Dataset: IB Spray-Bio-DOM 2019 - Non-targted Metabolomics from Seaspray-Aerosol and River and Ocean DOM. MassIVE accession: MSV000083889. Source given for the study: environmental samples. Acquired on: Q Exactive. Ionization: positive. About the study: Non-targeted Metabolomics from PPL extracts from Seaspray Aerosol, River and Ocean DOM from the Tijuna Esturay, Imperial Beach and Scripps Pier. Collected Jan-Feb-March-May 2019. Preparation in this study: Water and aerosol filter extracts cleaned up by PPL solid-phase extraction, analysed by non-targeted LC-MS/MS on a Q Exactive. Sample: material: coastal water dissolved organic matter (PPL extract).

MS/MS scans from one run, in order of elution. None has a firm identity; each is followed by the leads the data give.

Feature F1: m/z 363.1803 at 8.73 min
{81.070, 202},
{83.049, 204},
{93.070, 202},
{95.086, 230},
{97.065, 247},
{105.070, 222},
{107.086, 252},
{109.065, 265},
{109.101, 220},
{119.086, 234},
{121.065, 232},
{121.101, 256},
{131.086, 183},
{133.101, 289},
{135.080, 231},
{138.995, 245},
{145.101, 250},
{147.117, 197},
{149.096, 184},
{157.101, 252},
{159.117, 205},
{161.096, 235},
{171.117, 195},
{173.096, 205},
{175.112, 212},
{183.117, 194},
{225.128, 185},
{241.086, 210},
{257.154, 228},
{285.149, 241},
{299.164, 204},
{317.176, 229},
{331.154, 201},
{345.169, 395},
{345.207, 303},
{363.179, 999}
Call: Likely formula C20H26O6 ([M+H]+, ion C20H27O6+). Confidence 0.83.
Peaks: m/z 81.070 C6H9+; m/z 83.049 C5H7O+; m/z 93.070 C7H9+; m/z 95.086 C7H11+; m/z 97.065 C6H9O+; m/z 105.070 C8H9+; m/z 107.086 C8H11+; m/z 109.065 C7H9O+; m/z 109.101 C8H13+; m/z 119.086 C9H11+; m/z 121.065 C8H9O+; m/z 121.101 C9H13+; m/z 131.086 C10H11+; m/z 133.101 C10H13+; m/z 135.080 C9H11O+; m/z 145.101 C11H13+; m/z 147.117 C11H15+; m/z 149.096 C10H13O+; m/z 157.101 C12H13+; m/z 159.117 C12H15+; m/z 161.096 C11H13O+; m/z 171.117 C13H15+; m/z 173.096 C12H13O+; m/z 175.112 C12H15O+; m/z 183.117 C14H15+; m/z 225.128 C16H17O+; m/z 257.154 C17H21O2+; m/z 285.149 C18H21O3+; m/z 299.164 C19H23O3+; m/z 317.176 C19H25O4+; m/z 331.154 C19H23O5+; m/z 345.169 C20H25O5+; m/z 363.179 precursor

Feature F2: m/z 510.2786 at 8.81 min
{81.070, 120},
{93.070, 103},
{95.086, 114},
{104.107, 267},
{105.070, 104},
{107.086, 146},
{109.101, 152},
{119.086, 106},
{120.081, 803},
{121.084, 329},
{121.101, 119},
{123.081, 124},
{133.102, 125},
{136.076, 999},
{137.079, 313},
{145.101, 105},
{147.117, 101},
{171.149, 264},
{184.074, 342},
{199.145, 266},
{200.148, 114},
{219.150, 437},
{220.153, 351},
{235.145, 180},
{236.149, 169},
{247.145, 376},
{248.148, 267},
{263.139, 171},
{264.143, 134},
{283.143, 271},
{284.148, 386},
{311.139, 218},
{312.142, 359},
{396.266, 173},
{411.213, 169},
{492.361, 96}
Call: Fragments with one fitting formula: 171.149 C9H19N2O+, 147.117 C11H15+, 145.101 C11H13+, 136.076 C8H10NO+, 133.102 C10H13+, 123.081 C8H11O+, 121.101 C9H13+, 120.081 C8H10N+, 119.086 C9H11+, 109.101 C8H13+, 107.086 C8H11+, 105.070 C8H9+, 104.107 C5H14NO+, 95.086 C7H11+, 93.070 C7H9+, 81.070 C6H9+.

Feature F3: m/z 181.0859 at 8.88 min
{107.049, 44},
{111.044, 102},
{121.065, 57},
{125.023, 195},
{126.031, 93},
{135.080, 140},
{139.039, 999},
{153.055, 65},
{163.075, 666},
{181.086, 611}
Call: Likely formula C10H12O3 ([M+H]+, ion C10H13O3+). Confidence 0.88.
Peaks: m/z 107.049 C7H7O+; m/z 111.044 C6H7O2+; m/z 121.065 C8H9O+; m/z 125.023 C6H5O3+; m/z 135.080 C9H11O+; m/z 139.039 C7H7O3+; m/z 153.055 C8H9O3+; m/z 163.075 C10H11O2+; m/z 181.086 precursor

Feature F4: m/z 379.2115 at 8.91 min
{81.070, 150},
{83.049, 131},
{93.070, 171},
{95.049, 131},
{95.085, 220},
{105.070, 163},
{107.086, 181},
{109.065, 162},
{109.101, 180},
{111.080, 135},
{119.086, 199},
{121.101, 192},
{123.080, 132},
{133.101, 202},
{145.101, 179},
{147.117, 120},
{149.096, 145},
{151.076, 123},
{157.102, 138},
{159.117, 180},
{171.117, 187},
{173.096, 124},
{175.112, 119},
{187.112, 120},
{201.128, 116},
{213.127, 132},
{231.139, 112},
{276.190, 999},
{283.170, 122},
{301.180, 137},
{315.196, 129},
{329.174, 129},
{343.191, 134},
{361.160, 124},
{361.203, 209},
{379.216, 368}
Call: Ion formula C21H31O6+; adduct and structure open. Confidence 1.00.
Peaks: m/z 81.070 C6H9+; m/z 83.049 C5H7O+; m/z 93.070 C7H9+; m/z 95.049 C6H7O+; m/z 95.085 C7H11+; m/z 105.070 C8H9+; m/z 107.086 C8H11+; m/z 109.065 C7H9O+; m/z 109.101 C8H13+; m/z 111.080 C7H11O+; m/z 119.086 C9H11+; m/z 121.101 C9H13+; m/z 123.080 C8H11O+; m/z 133.101 C10H13+; m/z 145.101 C11H13+; m/z 147.117 C11H15+; m/z 149.096 C10H13O+; m/z 151.076 C9H11O2+; m/z 157.102 C12H13+; m/z 159.117 C12H15+; m/z 171.117 C13H15+; m/z 173.096 C12H13O+; m/z 175.112 C12H15O+; m/z 187.112 C13H15O+; m/z 201.128 C14H17O+; m/z 213.127 C15H17O+; m/z 231.139 C15H19O2+; m/z 283.170 C19H23O2+; m/z 301.180 C19H25O3+; m/z 315.196 C20H27O3+; m/z 329.174 C20H25O4+; m/z 343.191 C21H27O4+; m/z 379.216 precursor

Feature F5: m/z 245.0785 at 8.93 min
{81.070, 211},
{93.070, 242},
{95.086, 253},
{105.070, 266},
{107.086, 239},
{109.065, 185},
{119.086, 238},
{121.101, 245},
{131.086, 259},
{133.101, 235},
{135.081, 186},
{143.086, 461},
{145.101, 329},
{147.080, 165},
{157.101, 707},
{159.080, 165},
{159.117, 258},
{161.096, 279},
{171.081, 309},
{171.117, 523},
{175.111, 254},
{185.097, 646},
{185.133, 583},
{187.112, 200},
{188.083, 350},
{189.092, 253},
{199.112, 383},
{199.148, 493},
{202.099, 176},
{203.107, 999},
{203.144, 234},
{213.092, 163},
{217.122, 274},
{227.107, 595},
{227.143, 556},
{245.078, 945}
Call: Ion formula probably C12H14NaO4+.

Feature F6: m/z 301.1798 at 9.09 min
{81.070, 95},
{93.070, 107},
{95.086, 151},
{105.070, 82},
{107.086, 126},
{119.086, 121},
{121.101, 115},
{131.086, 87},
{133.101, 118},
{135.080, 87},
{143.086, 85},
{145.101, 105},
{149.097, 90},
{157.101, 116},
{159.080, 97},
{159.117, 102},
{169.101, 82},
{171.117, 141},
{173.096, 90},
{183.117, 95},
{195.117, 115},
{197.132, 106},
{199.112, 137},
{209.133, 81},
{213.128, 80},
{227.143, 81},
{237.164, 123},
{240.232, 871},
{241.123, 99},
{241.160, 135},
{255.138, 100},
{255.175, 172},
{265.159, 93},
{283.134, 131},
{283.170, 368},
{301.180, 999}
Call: Ion formula C19H25O3+; adduct and structure open. Confidence 1.00.
Peaks: m/z 81.070 C6H9+; m/z 93.070 C7H9+; m/z 95.086 C7H11+; m/z 105.070 C8H9+; m/z 107.086 C8H11+; m/z 119.086 C9H11+; m/z 121.101 C9H13+; m/z 131.086 C10H11+; m/z 133.101 C10H13+; m/z 135.080 C9H11O+; m/z 143.086 C11H11+; m/z 145.101 C11H13+; m/z 149.097 C10H13O+; m/z 157.101 C12H13+; m/z 159.080 C11H11O+; m/z 159.117 C12H15+; m/z 169.101 C13H13+; m/z 171.117 C13H15+; m/z 173.096 C12H13O+; m/z 183.117 C14H15+; m/z 195.117 C15H15+; m/z 197.132 C15H17+; m/z 199.112 C14H15O+; m/z 209.133 C16H17+; m/z 213.128 C15H17O+; m/z 227.143 C16H19O+; m/z 237.164 C18H21+; m/z 241.123 C16H17O2+; m/z 241.160 C17H21O+; m/z 255.138 C17H19O2+; m/z 255.175 C18H23O+; m/z 265.159 C19H21O+; m/z 283.170 C19H23O2+; m/z 301.180 precursor

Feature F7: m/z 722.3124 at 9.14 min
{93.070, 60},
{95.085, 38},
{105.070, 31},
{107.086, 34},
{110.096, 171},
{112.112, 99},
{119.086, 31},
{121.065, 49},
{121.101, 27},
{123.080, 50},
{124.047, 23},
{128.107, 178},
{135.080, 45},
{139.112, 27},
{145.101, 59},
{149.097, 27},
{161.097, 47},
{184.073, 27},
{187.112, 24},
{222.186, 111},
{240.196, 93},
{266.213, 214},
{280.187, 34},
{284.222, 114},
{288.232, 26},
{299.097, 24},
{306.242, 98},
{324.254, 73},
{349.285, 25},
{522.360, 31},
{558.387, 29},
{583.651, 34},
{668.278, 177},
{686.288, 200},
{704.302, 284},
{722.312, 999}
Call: Losses from the precursor: H2O to 704.302. Fragments with one fitting formula: 145.101 C11H13+, 139.112 C9H15O+, 135.080 C9H11O+, 128.107 C7H14NO+, 123.080 C8H11O+, 121.101 C9H13+, 121.065 C8H9O+, 119.086 C9H11+, 112.112 C7H14N+, 110.096 C7H12N+, 107.086 C8H11+, 105.070 C8H9+, 95.085 C7H11+, 93.070 C7H9+.

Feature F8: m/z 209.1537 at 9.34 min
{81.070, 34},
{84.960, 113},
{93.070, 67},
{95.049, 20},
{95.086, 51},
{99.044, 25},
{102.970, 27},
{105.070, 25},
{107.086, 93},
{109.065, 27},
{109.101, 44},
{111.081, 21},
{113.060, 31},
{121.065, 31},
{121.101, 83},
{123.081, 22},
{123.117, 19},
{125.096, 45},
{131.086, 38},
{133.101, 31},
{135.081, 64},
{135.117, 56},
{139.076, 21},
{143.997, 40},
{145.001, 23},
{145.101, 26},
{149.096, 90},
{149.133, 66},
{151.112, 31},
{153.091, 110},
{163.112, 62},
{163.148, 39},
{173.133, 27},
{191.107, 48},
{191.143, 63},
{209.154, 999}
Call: Ion formula C13H21O2+; adduct and structure open. Confidence 1.00.
Peaks: m/z 81.070 C6H9+; m/z 93.070 C7H9+; m/z 95.049 C6H7O+; m/z 95.086 C7H11+; m/z 99.044 C5H7O2+; m/z 105.070 C8H9+; m/z 107.086 C8H11+; m/z 109.065 C7H9O+; m/z 109.101 C8H13+; m/z 111.081 C7H11O+; m/z 113.060 C6H9O2+; m/z 121.065 C8H9O+; m/z 121.101 C9H13+; m/z 123.081 C8H11O+; m/z 123.117 C9H15+; m/z 125.096 C8H13O+; m/z 131.086 C10H11+; m/z 133.101 C10H13+; m/z 135.081 C9H11O+; m/z 135.117 C10H15+; m/z 139.076 C8H11O2+; m/z 145.101 C11H13+; m/z 149.096 C10H13O+; m/z 149.133 C11H17+; m/z 151.112 C10H15O+; m/z 153.091 C9H13O2+; m/z 163.112 C11H15O+; m/z 163.148 C12H19+; m/z 173.133 C13H17+; m/z 191.143 C13H19O+; m/z 209.154 precursor
